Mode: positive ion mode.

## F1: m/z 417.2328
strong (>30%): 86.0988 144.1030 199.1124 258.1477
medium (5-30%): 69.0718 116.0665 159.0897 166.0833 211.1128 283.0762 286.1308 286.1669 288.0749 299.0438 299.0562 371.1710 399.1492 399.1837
Tentative composition C18H33N4O7+. This ion alone may not settle the call. Estimated probability 0.78. It comes off at 10.8 min.
Peak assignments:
- m/z 286.1669 C14H24NO5+ (C4H9N3O2 lost)
- m/z 258.1477 C16H20NO2+ (C2H13N3O5 lost)
- m/z 211.1128 C15H15O+
- m/z 199.1124 C14H15O+
- m/z 166.0833 C4H12N3O4+
- m/z 144.1030 C7H14NO2+

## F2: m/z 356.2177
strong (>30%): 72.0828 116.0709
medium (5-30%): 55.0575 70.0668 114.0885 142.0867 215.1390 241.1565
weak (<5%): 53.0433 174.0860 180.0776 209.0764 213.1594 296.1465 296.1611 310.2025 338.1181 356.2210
The ion is C17H30N3O5+. This ion alone may not settle the call. Much of the strong signal is not assigned to this ion. It comes off at 10.8 min.

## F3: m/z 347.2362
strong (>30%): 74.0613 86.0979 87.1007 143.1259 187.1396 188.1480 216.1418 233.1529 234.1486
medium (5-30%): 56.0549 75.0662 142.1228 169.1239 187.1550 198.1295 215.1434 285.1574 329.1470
The ion is C16H32N3O5+. What was isolated is the M+1 isotope of that ion. It comes off at 10.7 min.

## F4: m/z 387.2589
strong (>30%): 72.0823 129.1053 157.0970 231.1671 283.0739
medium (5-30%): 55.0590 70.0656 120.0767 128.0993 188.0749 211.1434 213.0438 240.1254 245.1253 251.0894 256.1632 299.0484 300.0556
Tentative composition C18H35N4O5+. Much of the strong signal is not assigned to this ion. It comes off at 10.8 min.

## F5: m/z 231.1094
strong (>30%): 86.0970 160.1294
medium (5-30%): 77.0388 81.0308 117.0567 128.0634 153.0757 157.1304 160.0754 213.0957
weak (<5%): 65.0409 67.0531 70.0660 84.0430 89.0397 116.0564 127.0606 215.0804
By mass alone: 86.0970 C5H12N+, 77.0388 C6H5+. Possible markers: 86.0970 (leucine or isoleucine immonium). No confident formula. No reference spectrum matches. It comes off at 10.7 min.

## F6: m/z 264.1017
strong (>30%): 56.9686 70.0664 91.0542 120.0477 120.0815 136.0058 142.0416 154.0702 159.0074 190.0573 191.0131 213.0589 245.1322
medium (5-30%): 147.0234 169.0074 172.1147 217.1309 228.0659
By mass alone: 120.0815 C8H10N+, 91.0542 C7H7+, 70.0664 C4H8N+. Possible markers: 120.0815 (phenylalanine immonium), 91.0542 (benzyl or tropylium), 70.0664 (proline immonium). No confident formula. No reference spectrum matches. It comes off at 10.8 min.

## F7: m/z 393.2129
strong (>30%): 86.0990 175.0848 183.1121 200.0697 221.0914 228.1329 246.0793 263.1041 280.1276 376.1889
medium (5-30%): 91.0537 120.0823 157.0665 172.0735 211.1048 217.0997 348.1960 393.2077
The ion is C19H29N4O5+. Class: Polypeptides. Estimated probability 1.00. It comes off at 10.8 min.
Peak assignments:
- m/z 376.1889 C19H26N3O5+ (NH3 lost)
- m/z 280.1276 C13H18N3O4+ (C6H11NO lost)
- m/z 263.1041 C13H15N2O4+ (C6H14N2O lost)
- m/z 228.1329 C10H18N3O3+ (C9H11NO2 lost)
- m/z 221.0914 C11H13N2O3+ (C8H16N2O2 lost)
- m/z 217.0997 C17H13+ (C2H16N4O5 lost)
- m/z 211.1048 C5H15N4O5+ (C14H14 lost)
- m/z 200.0697 C12H10NO2+ (C7H19N3O3 lost)
- m/z 183.1121 C9H15N2O2+
- m/z 91.0537 C7H7+

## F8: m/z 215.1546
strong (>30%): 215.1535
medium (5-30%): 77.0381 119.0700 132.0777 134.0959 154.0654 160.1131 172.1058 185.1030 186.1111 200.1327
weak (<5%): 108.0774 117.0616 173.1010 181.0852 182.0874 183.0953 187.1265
Tentative composition C14H19N2+. It comes off at 10.8 min.

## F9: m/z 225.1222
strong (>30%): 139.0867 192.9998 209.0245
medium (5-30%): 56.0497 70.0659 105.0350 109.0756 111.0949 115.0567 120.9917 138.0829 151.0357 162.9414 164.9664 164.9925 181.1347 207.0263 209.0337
Tentative composition C11H17N2O3+. May be an in-source fragment. Much of the strong signal is not assigned to this ion. It comes off at 10.7 min.

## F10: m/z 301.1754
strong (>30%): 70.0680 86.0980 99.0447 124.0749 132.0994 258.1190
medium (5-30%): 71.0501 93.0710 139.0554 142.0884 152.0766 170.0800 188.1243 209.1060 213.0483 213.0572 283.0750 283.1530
Tentative composition C14H25N2O5+. A better scan would help confirm this. It comes off at 10.8 min.

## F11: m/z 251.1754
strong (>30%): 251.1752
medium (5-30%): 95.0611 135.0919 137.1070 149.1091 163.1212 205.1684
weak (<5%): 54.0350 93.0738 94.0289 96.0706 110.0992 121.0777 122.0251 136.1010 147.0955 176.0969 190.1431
Candidate ion formulas, none certain: C14H23N2O2+, score 0.83. If right, neutral C14H22N2O2, [M+H]+. Under C14H23N2O2+: peaks explained: 205.1684 C13H21N2+, 137.1070 C8H13N2+, 135.0919 C8H11N2+, 95.0611 C5H7N2+. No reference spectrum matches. It comes off at 10.8 min.

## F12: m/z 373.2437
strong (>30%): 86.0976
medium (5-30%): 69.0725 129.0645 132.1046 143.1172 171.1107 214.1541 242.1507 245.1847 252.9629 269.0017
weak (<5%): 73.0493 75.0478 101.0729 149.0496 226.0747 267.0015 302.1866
C17H33N4O5+; most likely C17H32N4O5 as [M+H]+. No structure assigned. Estimated probability 0.78. It comes off at 10.7 min.
Peak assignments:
- m/z 245.1847 C12H25N2O3+ (C5H8N2O2 lost)
- m/z 242.1507 C11H20N3O3+ (C6H13NO2 lost)
- m/z 214.1541 C10H20N3O2+ (C7H13NO3 lost)
- m/z 143.1172 C7H15N2O+
- m/z 86.0976 C5H12N+

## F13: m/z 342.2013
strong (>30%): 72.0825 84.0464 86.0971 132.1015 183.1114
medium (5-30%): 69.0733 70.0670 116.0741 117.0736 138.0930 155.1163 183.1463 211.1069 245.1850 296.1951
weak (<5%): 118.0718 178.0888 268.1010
Tentative composition C16H28N3O5+. This ion alone may not settle the call. It comes off at 10.8 min.

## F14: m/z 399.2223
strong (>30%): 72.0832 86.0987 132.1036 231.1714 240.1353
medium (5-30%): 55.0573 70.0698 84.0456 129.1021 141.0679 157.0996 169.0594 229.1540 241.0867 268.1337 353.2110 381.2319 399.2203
C18H31N4O6+; most likely C18H30N4O6 as [M+H]+. No structure assigned. It comes off at 10.7 min.

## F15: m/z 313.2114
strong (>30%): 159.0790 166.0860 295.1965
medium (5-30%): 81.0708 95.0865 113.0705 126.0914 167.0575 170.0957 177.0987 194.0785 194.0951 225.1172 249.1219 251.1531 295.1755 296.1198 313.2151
By mass alone: 95.0865 C7H11+, 81.0708 C6H9+. No confident formula. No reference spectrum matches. It comes off at 10.8 min.

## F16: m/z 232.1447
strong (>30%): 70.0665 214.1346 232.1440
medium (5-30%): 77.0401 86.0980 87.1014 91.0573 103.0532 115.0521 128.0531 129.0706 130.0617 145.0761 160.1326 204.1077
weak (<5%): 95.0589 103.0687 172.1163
Precursor loses H2O to 214.1346. By mass alone: 129.0706 C10H9+. No confident formula. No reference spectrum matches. It comes off at 10.7 min.

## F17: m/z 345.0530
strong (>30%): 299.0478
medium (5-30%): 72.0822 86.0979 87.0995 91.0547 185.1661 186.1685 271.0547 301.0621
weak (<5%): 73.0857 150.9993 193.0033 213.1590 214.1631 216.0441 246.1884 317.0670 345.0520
Precursor loses CH2O2 to 299.0478, C2H2O3 to 271.0547. By mass alone: 91.0547 C7H7+. Candidate ion formulas, none certain: C16H13N2O5S+, score 0.37. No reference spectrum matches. It comes off at 10.9 min.

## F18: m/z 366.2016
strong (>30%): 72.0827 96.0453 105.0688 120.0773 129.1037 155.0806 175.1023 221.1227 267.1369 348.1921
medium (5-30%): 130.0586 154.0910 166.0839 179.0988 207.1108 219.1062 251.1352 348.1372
Precursor loses H2O to 348.1921. By mass alone: 96.0453 C5H6NO+. No confident formula. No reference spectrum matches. It comes off at 10.8 min.

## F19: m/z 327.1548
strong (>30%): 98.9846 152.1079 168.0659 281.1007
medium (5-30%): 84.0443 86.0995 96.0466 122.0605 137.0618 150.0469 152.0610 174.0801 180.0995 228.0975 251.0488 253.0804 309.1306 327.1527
By mass alone: 152.1079 C9H14NO+, 84.0443 C4H6NO+. Possible markers: 84.0443 (glutamate or glutamine fragment). No confident formula. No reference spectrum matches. It comes off at 10.8 min.

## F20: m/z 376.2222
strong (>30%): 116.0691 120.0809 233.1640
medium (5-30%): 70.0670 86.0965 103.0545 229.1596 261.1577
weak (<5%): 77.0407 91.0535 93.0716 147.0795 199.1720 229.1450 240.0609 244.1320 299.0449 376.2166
[M+H]+ of C20H29N3O4; a weak lead is Leu-Phe-Pro, CC(C)CC(N)C(=O)NC(Cc1ccccc1)C(=O)N1CCCC1C(=O)O or something close to it. Estimated probability 0.52. It comes off at 10.8 min.
Peak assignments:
- m/z 233.1640 C14H21N2O+ (C6H9NO3 lost)
- m/z 229.1596 C16H21O+ (C4H9N3O3 lost)
- m/z 120.0809 C8H10N+
- m/z 103.0545 C8H7+
- m/z 86.0965 C5H12N+
Candidates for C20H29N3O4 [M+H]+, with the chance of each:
- 13% Leu-Phe-Pro, CC(C)CC(N)C(=O)NC(Cc1ccccc1)C(=O)N1CCCC1C(=O)O
- 9% Ile-Phe-Pro, CCC(C)C(N)C(=O)NC(Cc1ccccc1)C(=O)N1CCCC1C(=O)O
- 4% Phe-Leu-Pro, CC(C)CC(NC(=O)C(N)Cc1ccccc1)C(=O)N1CCCC1C(=O)O
- 4% Phe-Ile-Pro, CCC(C)C(NC(=O)C(N)Cc1ccccc1)C(=O)N1CCCC1C(=O)O
- 70% something else

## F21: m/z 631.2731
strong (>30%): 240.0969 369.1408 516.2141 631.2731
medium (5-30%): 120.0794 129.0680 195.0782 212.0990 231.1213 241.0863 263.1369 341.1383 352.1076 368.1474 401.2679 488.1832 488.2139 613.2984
C29H39N6O10+; most likely C29H38N6O10 as [M+H]+. No structure assigned. Class: Polypeptides. Estimated probability 0.87. It comes off at 10.8 min.
Peak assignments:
- m/z 631.2731 C29H39N6O10+ (precursor)
- m/z 488.2139 C23H30N5O7+ (C6H9NO3 lost)
- m/z 488.1832 C27H26N3O6+ (C2H13N3O4 lost)
- m/z 369.1408 C15H21N4O7+
- m/z 352.1076 C10H18N5O9+
- m/z 241.0863 C15H13O3+
- m/z 240.0969 C10H14N3O4+
Candidates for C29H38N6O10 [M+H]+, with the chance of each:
- 17% NC(=O)CCC(NC(=O)C1CCC(=O)N1)C(=O)NC(CCC(=O)O)C(=O)NC(Cc1ccccc1)C(=O)N1CCCC1C(=O)O (in silico)
- 83% something else

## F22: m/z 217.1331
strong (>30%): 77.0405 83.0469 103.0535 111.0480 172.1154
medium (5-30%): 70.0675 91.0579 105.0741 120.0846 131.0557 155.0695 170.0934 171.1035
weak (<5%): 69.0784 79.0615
Tentative composition C13H17N2O+. May be an in-source fragment. Much of the strong signal is not assigned to this ion. It comes off at 10.9 min.

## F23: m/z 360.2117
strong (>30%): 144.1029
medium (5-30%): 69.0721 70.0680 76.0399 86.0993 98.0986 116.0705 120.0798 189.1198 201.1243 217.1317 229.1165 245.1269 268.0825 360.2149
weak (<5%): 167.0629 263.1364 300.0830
C16H30N3O6+; most likely C16H29N3O6 as [M+H]+. No structure assigned. Estimated probability 0.89. It comes off at 10.8 min.
Peak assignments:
- m/z 360.2149 C16H30N3O6+ (precursor)
- m/z 245.1269 C14H17N2O2+ (C2H13NO4 lost)
- m/z 201.1243 C9H17N2O3+ (C7H13NO3 lost)
- m/z 144.1029 C7H14NO2+
- m/z 120.0798 C8H10N+
- m/z 116.0705 C5H10NO2+
- m/z 76.0399 C2H6NO2+

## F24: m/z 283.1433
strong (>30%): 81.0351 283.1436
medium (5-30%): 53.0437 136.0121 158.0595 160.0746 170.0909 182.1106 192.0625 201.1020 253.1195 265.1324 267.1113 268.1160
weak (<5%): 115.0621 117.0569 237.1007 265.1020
C17H19N2O2+; most likely C17H18N2O2 as [M+H]+. No structure assigned. It comes off at 10.8 min.

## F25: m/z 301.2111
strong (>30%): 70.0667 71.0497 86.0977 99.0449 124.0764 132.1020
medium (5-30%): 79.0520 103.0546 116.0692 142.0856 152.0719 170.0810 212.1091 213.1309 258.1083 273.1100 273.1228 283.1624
By mass alone: 124.0764 C7H10NO+, 99.0449 C5H7O2+, 86.0977 C5H12N+. Possible markers: 86.0977 (leucine or isoleucine immonium). No confident formula. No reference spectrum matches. It comes off at 10.8 min.

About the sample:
Source given for the study: vinegar
MS platform: Agilent 5977B,  TripleTOF5600
Material: commercial vinegar
Dataset: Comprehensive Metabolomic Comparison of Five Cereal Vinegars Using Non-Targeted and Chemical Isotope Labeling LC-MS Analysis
